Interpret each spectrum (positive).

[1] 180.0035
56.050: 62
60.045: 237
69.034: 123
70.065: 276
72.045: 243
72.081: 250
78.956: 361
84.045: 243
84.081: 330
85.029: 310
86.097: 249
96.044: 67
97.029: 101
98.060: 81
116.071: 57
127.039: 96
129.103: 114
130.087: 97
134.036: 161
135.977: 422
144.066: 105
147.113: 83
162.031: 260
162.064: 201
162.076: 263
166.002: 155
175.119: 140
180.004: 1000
No formula scored well. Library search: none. RT = 20 s

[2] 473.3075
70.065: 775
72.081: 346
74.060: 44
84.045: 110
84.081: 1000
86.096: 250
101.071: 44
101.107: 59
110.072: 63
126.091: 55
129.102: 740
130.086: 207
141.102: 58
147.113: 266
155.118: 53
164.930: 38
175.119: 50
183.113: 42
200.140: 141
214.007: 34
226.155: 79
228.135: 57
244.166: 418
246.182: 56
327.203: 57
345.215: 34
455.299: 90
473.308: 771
C21H41N6O6+; most likely C21H40N6O6 as [M+H]+. No structure assigned. (p = 0.83). RT = 22 s

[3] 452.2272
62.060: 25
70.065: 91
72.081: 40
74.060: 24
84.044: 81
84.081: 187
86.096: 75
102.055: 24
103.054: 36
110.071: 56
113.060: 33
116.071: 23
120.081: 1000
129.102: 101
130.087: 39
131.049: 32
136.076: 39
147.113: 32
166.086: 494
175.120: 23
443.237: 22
Fragments with one fitting formula: 129.102 C6H13N2O+, 120.081 C8H10N+, 110.071 C5H8N3+, 86.096 C5H12N+, 84.081 C5H10N+, 84.044 C4H6NO+, 70.065 C4H8N+. Often a marker: 120.081 (phenylalanine immonium), 84.081 (lysine or pipecolate immonium); isomers are possible. No formula scored well. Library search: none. RT = 46 s

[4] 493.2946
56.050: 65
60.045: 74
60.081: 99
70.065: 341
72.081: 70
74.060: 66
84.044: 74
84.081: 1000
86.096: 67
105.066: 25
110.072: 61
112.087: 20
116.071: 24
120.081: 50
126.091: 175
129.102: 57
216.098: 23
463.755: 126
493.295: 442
Fragments with one fitting formula: 126.091 C7H12NO+, 86.096 C5H12N+, 84.081 C5H10N+, 84.044 C4H6NO+, 72.081 C4H10N+, 70.065 C4H8N+, 60.081 C3H10N+, 60.045 C2H6NO+. Often a marker: 84.081 (lysine or pipecolate immonium), 70.065 (proline immonium); isomers are possible. No formula scored well. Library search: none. RT = 50 s

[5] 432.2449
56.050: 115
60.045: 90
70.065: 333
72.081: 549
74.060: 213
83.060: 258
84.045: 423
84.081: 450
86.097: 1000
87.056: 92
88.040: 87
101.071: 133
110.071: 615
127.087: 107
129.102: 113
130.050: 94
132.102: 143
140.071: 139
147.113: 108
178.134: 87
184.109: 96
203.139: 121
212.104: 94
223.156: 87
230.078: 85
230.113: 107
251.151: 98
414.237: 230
Tentative composition C18H34N5O7+. (p = 0.80). RT = 80 s

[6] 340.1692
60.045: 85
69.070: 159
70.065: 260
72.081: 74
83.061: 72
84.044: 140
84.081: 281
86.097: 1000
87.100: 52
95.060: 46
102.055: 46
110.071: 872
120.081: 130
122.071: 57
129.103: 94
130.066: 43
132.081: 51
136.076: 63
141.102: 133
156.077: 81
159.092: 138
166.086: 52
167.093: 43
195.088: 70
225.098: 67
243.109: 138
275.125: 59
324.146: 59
Fragments with one fitting formula: 159.092 C10H11N2+, 141.102 C7H13N2O+, 110.071 C5H8N3+, 86.097 C5H12N+, 84.081 C5H10N+, 84.044 C4H6NO+, 70.065 C4H8N+, 69.070 C5H9+. Often a marker: 110.071 (histidine immonium), 86.097 (leucine or isoleucine immonium), 84.081 (lysine or pipecolate immonium); isomers are possible. Formula candidates: C16H26N3O3S+ (83% of fragment height). Top candidate: [M+H]+ of C16H25N3O3S. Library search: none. RT = 114 s

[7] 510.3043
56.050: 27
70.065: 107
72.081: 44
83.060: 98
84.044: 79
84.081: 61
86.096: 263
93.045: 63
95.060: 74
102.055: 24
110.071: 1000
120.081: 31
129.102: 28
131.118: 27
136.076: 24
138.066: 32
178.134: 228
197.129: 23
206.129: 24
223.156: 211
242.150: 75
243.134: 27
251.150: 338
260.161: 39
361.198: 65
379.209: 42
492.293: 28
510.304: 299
C23H40N7O6+; most likely C23H39N7O6 as [M+H]+. No structure assigned. (p = 0.75). RT = 135 s

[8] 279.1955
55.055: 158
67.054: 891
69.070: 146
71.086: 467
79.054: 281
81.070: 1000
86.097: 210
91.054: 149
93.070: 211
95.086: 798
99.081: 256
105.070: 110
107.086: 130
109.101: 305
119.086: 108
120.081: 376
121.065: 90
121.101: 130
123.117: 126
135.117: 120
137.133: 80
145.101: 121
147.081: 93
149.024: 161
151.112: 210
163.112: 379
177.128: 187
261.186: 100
Fragments with one fitting formula: 163.112 C11H15O+, 109.101 C8H13+, 99.081 C6H11O+, 95.086 C7H11+, 81.070 C6H9+, 79.054 C6H7+, 71.086 C5H11+, 67.054 C5H7+. No formula scored well. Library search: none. RT = 176 s

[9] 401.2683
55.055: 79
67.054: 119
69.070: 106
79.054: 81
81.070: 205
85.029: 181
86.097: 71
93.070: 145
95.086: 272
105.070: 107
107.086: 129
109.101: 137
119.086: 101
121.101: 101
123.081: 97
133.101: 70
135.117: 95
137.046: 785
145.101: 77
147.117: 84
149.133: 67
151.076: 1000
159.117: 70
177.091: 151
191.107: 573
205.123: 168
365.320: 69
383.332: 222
[M+H]+ of C25H36O4; best candidate, uncertain: 11'-carboxy-gamma-tocotrienol, CC(=CCCC1(C)CCc2cc(O)c(C)c(C)c2O1)CCC=C(C)CCC(=O)O. Class: Prenol lipids. (p = 0.51). RT = 184 s.
Chance of each structure for C25H36O4 [M+H]+: 11'-carboxy-gamma-tocotrienol, CC(=CCCC1(C)CCc2cc(O)c(C)c(C)c2O1)CCC=C(C)CCC(=O)O: 51%; something else: 49%

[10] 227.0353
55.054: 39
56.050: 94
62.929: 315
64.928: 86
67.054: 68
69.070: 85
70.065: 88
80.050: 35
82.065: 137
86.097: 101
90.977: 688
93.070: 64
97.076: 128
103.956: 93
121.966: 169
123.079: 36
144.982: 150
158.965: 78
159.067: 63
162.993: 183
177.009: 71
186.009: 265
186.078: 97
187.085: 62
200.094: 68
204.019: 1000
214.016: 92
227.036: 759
Fragments with one fitting formula: 70.065 C4H8N+, 56.050 C3H6N+. No formula scored well. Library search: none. RT = 329 s

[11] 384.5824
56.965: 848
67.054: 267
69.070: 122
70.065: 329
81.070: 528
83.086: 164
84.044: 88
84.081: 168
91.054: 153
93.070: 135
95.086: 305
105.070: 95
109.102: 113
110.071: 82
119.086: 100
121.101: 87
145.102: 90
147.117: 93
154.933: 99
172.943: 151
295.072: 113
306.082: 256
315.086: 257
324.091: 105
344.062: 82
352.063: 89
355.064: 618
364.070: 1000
Fragments with one fitting formula: 95.086 C7H11+, 93.070 C7H9+, 91.054 C7H7+, 84.081 C5H10N+, 83.086 C6H11+, 81.070 C6H9+, 70.065 C4H8N+, 67.054 C5H7+. Often a marker: 91.054 (benzyl or tropylium), 84.081 (lysine or pipecolate immonium), 70.065 (proline immonium); isomers are possible. No formula scored well. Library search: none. RT = 363 s

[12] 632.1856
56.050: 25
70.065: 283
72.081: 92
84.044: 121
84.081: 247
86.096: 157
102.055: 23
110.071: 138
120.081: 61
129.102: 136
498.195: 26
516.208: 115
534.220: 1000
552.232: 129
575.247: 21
Fragments with one fitting formula: 129.102 C6H13N2O+, 120.081 C8H10N+, 110.071 C5H8N3+, 86.096 C5H12N+, 84.081 C5H10N+, 84.044 C4H6NO+, 72.081 C4H10N+, 70.065 C4H8N+. Often a marker: 86.096 (leucine or isoleucine immonium), 84.081 (lysine or pipecolate immonium), 70.065 (proline immonium); isomers are possible. No formula scored well. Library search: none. RT = 366 s

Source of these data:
Species: Mus musculus
Mass spectrometer: Q Exactive
Sample metadata: method: reverse phase C8, positive ESI, Q Exactive Plus, ddMS2; treatment: Trypanosoma cruzi infection; material: cecum tissue; time: 12 days post infection; health: Chagas disease
Data set: Mice GIMap Large-Intestine Positive
MassIVE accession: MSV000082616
